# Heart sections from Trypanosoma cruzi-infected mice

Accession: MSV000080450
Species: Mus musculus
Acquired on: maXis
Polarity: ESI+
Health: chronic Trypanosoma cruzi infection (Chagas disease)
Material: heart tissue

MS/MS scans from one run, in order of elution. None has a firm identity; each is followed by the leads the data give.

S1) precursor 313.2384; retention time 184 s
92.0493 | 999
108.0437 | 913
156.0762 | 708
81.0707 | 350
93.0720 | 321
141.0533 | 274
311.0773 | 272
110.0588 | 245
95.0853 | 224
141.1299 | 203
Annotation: Ion formula probably C18H33O4+. A better scan would help confirm this. Some main peaks are unassigned, so the spectrum may be mixed.

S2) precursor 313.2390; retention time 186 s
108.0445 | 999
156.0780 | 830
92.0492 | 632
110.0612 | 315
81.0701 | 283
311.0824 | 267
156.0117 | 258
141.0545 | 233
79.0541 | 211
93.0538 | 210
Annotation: Composition C18H33O4+; not identified further. A better scan would help confirm this. Some main peaks are unassigned, so the spectrum may be mixed.

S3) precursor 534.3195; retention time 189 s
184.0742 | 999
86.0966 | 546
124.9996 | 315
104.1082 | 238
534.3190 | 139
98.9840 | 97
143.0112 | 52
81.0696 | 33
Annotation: A weak lead: PC 18:2, C26H48NO8P, [M+H]+. Confidence 0.69.
Annotated peaks: 86.0966 C5H12N+; 98.9840 H4O4P+; 104.1082 C5H14NO+; 124.9996 C2H6O4P+; 143.0112 C2H8O5P+; 534.3190 C26H49NO8P+ precursor

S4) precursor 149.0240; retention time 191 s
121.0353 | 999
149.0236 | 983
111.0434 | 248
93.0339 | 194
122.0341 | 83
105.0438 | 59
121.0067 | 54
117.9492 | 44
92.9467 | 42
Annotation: Composition C8H5O3+; not identified further. A better scan would help confirm this.

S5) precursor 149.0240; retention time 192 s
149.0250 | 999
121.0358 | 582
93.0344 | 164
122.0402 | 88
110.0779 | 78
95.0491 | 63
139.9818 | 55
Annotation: Ion formula probably C8H5O3+.

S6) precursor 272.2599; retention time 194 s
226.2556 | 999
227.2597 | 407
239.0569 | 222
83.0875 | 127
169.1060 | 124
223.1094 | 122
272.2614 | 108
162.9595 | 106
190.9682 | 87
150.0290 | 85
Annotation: Likely formula C16H33NO2 ([M+H]+, ion C16H34NO2+). Likely class: Carboxylic acids and derivatives. Confidence 0.75.
Annotated peaks: 83.0875 C6H11+ (C10H23NO2 lost); 226.2556 C15H32N+ (CH2O2 lost); 272.2614 C16H34NO2+ precursor

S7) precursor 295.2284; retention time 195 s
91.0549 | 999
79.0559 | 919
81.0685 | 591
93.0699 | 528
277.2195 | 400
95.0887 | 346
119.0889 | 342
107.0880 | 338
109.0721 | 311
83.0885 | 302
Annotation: Composition C18H31O3+; not identified further. Some main peaks are unassigned, so the spectrum may be mixed.

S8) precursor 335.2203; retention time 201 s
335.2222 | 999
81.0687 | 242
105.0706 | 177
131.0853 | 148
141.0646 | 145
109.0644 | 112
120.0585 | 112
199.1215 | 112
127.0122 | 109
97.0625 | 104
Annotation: Composition C20H31O4+; not identified further. A better scan would help confirm this.
